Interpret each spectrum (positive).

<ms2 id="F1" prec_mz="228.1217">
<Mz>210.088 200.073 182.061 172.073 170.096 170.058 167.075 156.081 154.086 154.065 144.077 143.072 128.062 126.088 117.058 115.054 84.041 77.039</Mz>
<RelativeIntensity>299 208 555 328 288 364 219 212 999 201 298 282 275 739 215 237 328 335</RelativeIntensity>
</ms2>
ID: Small ions: 77.039 C6H5+. It comes off at 10.3 min.

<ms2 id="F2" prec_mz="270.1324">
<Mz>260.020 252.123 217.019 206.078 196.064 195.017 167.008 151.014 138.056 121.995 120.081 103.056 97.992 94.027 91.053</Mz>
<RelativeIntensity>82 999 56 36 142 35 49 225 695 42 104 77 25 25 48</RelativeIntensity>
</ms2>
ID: Candidate ion formulas, none certain: C13H20NO5+, score 0.96. The first would be C13H19NO5 as [M+H]+. Assuming C13H20NO5+: fragment formulas: 252.123 C13H18NO4+, 138.056 C7H8NO2+, 120.081 C8H10N+. Precursor loses H2O to 252.123. It comes off at 10.3 min.

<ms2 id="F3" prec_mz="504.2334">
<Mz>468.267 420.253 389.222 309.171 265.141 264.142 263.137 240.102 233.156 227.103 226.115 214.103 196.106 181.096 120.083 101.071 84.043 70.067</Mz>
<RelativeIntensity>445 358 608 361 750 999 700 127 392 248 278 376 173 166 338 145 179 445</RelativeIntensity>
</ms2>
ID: Small ions: 101.071 C4H9N2O+. It comes off at 10.3 min.

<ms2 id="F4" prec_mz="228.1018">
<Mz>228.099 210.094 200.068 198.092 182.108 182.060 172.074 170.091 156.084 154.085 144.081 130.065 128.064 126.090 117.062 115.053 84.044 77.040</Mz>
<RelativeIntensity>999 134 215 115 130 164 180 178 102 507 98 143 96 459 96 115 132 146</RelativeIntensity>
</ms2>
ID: Precursor loses CH2O to 198.092, C2H6O to 182.060. Small ions: 144.081 C10H10N+, 130.065 C9H8N+, 84.044 C4H6NO+. Possible markers: 130.065 (indole methylene), 84.044 (glutamate or glutamine fragment). It comes off at 10.4 min.

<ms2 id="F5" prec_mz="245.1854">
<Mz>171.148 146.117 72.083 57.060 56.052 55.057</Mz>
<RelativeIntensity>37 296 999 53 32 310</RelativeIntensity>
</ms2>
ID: The ion is C12H25N2O3+. A better scan would help confirm this. Some main peaks are unassigned, so the spectrum may be mixed. It comes off at 10.4 min.

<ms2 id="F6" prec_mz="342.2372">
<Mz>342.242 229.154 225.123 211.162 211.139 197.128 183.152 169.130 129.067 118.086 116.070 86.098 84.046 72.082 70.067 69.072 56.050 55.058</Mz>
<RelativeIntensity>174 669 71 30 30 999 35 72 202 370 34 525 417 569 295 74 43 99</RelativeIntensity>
<ann>"C17H32N3O4+ (precursor)" "C11H21N2O3+" "C11H17N2O3+" "" "" "C10H17N2O2+" "" "" "" "C5H12NO2+" "" "" "" "" "" "" "C3H6N+" ""</ann>
</ms2>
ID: Ion C17H32N3O4+, likely [M+H]+ of C17H31N3O4; structure open. (p = 0.80). It comes off at 10.4 min.
Possible structures for C17H31N3O4 [M+H]+ (probability): diprotin A, CCC(C)C(N)C(=O)N1CCCC1C(=O)NC(C(=O)O)C(C)CC 24%; other 76%

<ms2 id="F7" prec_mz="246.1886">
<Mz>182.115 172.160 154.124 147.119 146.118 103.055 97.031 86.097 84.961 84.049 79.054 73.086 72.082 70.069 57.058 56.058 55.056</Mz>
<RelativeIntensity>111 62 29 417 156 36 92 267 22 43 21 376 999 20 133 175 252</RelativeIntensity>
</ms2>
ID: Ion C12H25N2O3+, likely [M+H]+ of C12H24N2O3; structure open. Class: Carboxylic acids and derivatives. The selected precursor is its M+1 isotope peak. (p = 0.84). It comes off at 10.4 min.

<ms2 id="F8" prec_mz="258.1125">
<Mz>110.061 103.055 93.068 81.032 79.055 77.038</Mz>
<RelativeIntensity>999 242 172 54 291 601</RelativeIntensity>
<ann>"C6H8NO+" "C8H7+" "" "" "C6H7+" "C6H5+"</ann>
</ms2>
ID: Ion C15H16NO3+, likely [M+H]+ of C15H15NO3; structure open. (p = 0.84). It comes off at 10.4 min.

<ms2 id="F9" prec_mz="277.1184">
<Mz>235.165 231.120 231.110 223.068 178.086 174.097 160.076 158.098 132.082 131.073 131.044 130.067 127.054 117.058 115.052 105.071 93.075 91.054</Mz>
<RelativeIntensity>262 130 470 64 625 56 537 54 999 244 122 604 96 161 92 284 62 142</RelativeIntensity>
<ann>"" "" "" "" "C10H12NO2+ (C4H5NO2 lost)" "" "C10H10NO+" "" "C9H10N+" "" "" "" "C10H7+" "C8H7N+•" "" "" "" "C7H7+"</ann>
</ms2>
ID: Tentative composition C14H17N2O4+. This spectrum alone may not be enough to confirm it. (p = 0.60). It comes off at 10.4 min.
Possible structures for C14H16N2O4 [M+H]+ (probability): JS-3, O=C1NC(Cc2ccc(O)c(O)c2)C(=O)N2CCCC12 39%; other 61%

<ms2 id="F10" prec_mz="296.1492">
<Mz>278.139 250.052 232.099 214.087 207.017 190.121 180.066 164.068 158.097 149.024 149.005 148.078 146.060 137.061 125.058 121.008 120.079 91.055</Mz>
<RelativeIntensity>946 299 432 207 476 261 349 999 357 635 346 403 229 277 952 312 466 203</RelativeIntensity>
<ann>"C15H20NO4+ (H2O lost)" "" "" "C13H12NO2+ (C2H10O3 lost)" "" "" "C9H10NO3+" "" "C11H12N+" "C8H5O3+" "" "" "C9H8NO+" "C8H9O2+" "" "" "" "C7H7+"</ann>
</ms2>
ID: Tentative composition C15H22NO5+. (p = 0.62). It comes off at 10.4 min.

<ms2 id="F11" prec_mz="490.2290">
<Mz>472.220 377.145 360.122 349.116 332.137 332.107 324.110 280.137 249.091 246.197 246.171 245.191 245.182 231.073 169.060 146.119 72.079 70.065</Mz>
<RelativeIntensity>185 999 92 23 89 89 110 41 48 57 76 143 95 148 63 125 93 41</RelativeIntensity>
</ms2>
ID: Precursor loses H2O to 472.220. It comes off at 10.4 min.

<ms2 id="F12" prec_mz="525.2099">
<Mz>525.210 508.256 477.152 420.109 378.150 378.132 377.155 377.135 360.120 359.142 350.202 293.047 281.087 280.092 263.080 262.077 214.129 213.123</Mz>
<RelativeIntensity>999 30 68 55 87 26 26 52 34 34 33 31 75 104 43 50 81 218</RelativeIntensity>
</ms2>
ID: Ion C24H31N5NaO7+, likely [M+Na]+ of C24H31N5O7; structure open. The selected precursor is its M+1 isotope peak. (p = 0.74). It comes off at 10.4 min.

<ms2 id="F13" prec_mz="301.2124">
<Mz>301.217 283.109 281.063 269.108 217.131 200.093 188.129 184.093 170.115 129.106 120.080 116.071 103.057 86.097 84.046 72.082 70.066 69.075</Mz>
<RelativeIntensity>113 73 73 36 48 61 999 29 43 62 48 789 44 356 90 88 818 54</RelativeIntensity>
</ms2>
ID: Candidate ion formulas, none certain: C15H29N2O4+, score 0.44. Small ions: 116.071 C5H10NO2+, 86.097 C5H12N+, 70.066 C4H8N+. Possible markers: 86.097 (leucine or isoleucine immonium), 70.066 (proline immonium). It comes off at 10.4 min.

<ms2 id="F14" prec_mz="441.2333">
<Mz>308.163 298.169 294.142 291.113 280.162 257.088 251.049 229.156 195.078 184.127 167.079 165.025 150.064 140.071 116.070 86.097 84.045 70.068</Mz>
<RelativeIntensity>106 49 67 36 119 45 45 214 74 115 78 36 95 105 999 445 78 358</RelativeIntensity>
<ann>"" "" "" "" "" "C9H13N4O5+" "" "C11H21N2O3+" "" "" "" "" "" "C7H10NO2+" "C5H10NO2+" "C5H12N+" "C4H6NO+" ""</ann>
</ms2>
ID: Ion C20H33N4O7+, likely [M+H]+ of C20H32N4O7; structure open. (p = 0.84). It comes off at 10.4 min.
Possible structures for C20H32N4O7 [M+H]+ (probability): CCC(C)C(NC(=O)C(NC(=O)C1CCC(=O)N1)C(C)O)C(=O)N1CCCC1C(=O)O (in silico) 5%; CC(C)CC(NC(=O)C(NC(=O)C1CCC(=O)N1)C(C)O)C(=O)N1CCCC1C(=O)O (in silico) 5%; other 90%

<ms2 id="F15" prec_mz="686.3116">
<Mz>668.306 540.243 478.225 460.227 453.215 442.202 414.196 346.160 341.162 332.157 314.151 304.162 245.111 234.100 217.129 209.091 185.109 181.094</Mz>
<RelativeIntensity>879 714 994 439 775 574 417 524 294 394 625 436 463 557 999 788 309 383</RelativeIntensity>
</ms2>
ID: Precursor loses H2O to 668.306. It comes off at 10.4 min.

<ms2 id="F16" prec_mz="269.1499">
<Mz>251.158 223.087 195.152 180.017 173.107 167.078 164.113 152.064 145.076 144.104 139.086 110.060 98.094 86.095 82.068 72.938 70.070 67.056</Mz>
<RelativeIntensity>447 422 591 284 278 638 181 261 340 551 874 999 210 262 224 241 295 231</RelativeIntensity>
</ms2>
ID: Tentative composition C13H21N2O4+. It comes off at 10.4 min.

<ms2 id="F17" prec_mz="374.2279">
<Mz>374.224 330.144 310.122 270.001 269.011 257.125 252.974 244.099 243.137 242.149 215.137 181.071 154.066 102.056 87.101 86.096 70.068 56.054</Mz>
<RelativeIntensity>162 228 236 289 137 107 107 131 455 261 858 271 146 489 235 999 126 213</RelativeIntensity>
<ann>"" "" "" "" "" "C12H19NO5+•" "" "" "C16H19O2+" "C11H20N3O3+" "" "C6H13O6+" "C11H8N+" "C4H8NO2+" "" "C5H12N+" "" ""</ann>
</ms2>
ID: Tentative composition C17H32N3O6+. (p = 0.85). It comes off at 10.4 min.
Possible structures for C17H31N3O6 [M+H]+ (probability): Leu-Glu-Leu, CC(C)CC(N)C(=O)NC(CCC(=O)O)C(=O)NC(CC(C)C)C(=O)O 7%; Ile-Glu-Ile, CCC(C)C(N)C(=O)NC(CCC(=O)O)C(=O)NC(C(=O)O)C(C)CC 7%; Glu-Ile-Leu, CCC(C)C(NC(=O)C(N)CCC(=O)O)C(=O)NC(CC(C)C)C(=O)O 6%; Leu-Glu-Ile, CCC(C)C(NC(=O)C(CCC(=O)O)NC(=O)C(N)CC(C)C)C(=O)O 6%; Glu-Leu-Leu, CC(C)CC(NC(=O)C(CC(C)C)NC(=O)C(N)CCC(=O)O)C(=O)O 6%; other 68%

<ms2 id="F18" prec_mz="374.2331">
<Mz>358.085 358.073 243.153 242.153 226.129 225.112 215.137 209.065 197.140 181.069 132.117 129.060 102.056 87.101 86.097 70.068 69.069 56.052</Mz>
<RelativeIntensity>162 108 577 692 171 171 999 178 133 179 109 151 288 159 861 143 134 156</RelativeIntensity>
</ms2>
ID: Small ions: 102.056 C4H8NO2+, 86.097 C5H12N+, 69.069 C5H9+. Possible markers: 86.097 (leucine or isoleucine immonium). It comes off at 10.4 min.

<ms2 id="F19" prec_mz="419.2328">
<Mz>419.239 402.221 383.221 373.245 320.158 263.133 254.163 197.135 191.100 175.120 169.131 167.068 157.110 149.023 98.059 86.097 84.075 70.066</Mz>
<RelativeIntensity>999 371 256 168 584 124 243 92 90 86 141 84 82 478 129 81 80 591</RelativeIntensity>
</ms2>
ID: Small ions: 86.097 C5H12N+, 70.066 C4H8N+. Possible markers: 70.066 (proline immonium). It comes off at 10.4 min.

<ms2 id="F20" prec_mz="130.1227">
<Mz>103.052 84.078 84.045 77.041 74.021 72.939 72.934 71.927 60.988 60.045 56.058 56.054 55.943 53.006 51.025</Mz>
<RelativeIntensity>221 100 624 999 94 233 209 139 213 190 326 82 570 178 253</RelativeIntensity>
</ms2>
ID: Tentative composition C7H16NO+. Some main peaks are unassigned, so the spectrum may be mixed. It comes off at 10.4 min.

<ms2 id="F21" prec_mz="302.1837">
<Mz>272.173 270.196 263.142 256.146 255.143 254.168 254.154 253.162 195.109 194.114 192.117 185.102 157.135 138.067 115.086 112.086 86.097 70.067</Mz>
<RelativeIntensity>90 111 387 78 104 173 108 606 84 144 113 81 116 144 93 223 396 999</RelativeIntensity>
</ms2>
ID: Small ions: 115.086 C5H11N2O+, 86.097 C5H12N+. Possible markers: 86.097 (leucine or isoleucine immonium). It comes off at 10.4 min.

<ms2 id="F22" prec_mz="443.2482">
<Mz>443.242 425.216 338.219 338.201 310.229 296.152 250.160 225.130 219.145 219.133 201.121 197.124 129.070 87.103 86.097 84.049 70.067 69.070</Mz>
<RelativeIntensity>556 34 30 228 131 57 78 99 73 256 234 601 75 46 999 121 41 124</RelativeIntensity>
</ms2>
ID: Small ions: 129.070 C10H9+, 86.097 C5H12N+, 69.070 C5H9+. Possible markers: 86.097 (leucine or isoleucine immonium). It comes off at 10.4 min.

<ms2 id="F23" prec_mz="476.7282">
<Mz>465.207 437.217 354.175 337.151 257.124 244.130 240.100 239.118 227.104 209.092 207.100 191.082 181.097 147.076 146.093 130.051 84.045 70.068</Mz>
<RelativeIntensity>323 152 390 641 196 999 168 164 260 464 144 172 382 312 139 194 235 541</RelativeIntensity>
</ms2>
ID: Small ions: 147.076 C5H11N2O3+, 84.045 C4H6NO+. Possible markers: 84.045 (glutamate or glutamine fragment). It comes off at 10.4 min.

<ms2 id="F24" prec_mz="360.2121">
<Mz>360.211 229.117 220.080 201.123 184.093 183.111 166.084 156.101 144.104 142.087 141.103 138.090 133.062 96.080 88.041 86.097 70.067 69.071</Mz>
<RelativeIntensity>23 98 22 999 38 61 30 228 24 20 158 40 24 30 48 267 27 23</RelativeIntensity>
<ann>"C16H30N3O6+ (precursor)" "C10H17N2O4+" "" "C9H17N2O3+" "" "" "" "C8H14NO2+" "" "" "C7H13N2O+" "" "" "" "" "C5H12N+" "" ""</ann>
</ms2>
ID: [M+H]+ of C16H29N3O6; a weak lead is Asp-Leu-Ile, CCC(C)C(NC(=O)C(CC(C)C)NC(=O)C(N)CC(=O)O)C(=O)O or something close to it. Class: Polypeptides. (p = 0.51). It comes off at 10.5 min.
Possible structures for C16H29N3O6 [M+H]+ (probability): Asp-Ile-Ile, CCC(C)C(NC(=O)C(NC(=O)C(N)CC(=O)O)C(C)CC)C(=O)O 11%; Asp-Leu-Ile, CCC(C)C(NC(=O)C(CC(C)C)NC(=O)C(N)CC(=O)O)C(=O)O 8%; Asp-Leu-Leu, CC(C)CC(NC(=O)C(CC(C)C)NC(=O)C(N)CC(=O)O)C(=O)O 7%; Asp-Ile-Leu, CCC(C)C(NC(=O)C(N)CC(=O)O)C(=O)NC(CC(C)C)C(=O)O 7%; other 67%

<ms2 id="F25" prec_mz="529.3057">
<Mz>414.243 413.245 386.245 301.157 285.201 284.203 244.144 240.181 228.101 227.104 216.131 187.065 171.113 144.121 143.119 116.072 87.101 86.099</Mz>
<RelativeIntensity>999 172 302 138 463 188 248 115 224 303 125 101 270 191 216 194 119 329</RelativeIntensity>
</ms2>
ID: The ion is C24H42N5O8+. The selected precursor is its M+1 isotope peak. It comes off at 10.5 min.

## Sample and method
Source given for the study: vinegar
Mass spectrometer: Agilent 5977B,  TripleTOF5600
Sample: material: commercial vinegar
Dataset: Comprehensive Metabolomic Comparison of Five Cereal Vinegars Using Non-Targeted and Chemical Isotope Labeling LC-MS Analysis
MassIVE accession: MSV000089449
